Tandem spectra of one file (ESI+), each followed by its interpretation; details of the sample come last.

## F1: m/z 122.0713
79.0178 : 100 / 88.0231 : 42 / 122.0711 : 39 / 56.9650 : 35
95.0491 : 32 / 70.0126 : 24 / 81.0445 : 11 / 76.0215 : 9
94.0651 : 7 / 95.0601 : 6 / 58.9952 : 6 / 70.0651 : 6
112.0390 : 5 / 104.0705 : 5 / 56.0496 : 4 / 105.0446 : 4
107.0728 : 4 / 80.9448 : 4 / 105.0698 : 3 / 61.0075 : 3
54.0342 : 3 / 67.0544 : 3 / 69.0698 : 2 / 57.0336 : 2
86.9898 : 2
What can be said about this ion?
Ion formula C6H8N3+; adduct and structure open. This scan alone may not settle the call. Retention time: 1.0 min.

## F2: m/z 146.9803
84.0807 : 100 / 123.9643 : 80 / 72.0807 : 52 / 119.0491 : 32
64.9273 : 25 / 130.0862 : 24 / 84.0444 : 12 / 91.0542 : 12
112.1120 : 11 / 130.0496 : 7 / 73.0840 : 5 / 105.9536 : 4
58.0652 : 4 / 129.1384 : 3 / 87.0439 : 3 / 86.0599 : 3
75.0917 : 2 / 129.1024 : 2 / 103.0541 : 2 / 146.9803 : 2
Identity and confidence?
Likely inorganic or metal-containing ion. This scan alone may not settle the call. Retention time: 1.0 min.

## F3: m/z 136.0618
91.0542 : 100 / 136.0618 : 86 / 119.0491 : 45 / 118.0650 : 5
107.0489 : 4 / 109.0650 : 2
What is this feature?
Ion formula C5H6N5+; adduct and structure open. Some main peaks are unassigned, so the spectrum may be mixed. Retention time: 1.1 min.

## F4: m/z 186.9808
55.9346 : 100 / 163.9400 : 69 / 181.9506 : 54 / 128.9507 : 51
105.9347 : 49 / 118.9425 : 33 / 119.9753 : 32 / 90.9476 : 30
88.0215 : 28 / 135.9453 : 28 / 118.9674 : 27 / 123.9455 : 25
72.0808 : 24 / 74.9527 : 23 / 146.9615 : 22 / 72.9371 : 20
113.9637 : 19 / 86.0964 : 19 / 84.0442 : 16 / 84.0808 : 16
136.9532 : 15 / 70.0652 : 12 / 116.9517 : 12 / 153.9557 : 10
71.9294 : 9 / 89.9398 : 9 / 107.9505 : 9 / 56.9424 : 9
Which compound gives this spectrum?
Likely inorganic or metal-containing ion. Retention time: 1.1 min.

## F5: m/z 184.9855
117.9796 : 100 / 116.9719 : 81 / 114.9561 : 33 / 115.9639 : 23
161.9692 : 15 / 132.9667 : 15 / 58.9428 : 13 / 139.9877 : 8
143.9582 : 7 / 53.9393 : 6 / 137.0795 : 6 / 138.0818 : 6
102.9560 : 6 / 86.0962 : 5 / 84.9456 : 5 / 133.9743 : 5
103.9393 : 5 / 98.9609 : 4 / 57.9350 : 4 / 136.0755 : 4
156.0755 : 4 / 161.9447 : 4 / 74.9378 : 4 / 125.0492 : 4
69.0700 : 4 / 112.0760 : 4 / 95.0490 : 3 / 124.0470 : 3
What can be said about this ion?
Likely inorganic or metal-containing ion. Retention time: 1.0 min.

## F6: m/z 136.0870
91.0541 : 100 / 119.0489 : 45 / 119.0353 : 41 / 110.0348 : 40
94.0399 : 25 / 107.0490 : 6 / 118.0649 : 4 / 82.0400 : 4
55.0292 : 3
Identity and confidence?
Ion formula C7H10N3+; adduct and structure open. This scan alone may not settle the call. Retention time: 1.0 min.

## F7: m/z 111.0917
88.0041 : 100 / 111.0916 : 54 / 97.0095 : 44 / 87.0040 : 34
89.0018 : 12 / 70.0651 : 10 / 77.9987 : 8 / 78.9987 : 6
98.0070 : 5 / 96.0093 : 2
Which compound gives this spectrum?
Ion formula C6H11N2+; adduct and structure open. This scan alone may not settle the call. Some main peaks are unassigned, so the spectrum may be mixed. Retention time: 1.0 min.

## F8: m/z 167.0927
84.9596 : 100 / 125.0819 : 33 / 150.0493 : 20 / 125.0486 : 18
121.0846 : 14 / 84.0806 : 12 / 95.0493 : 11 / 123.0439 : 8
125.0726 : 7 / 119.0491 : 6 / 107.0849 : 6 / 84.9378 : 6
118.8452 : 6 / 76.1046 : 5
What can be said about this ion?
Ion formula probably C7H11N4O+. This scan alone may not settle the call. Retention time: 1.0 min.

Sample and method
Source: Mus musculus
Mass spectrometer: Q Exactive
Dataset: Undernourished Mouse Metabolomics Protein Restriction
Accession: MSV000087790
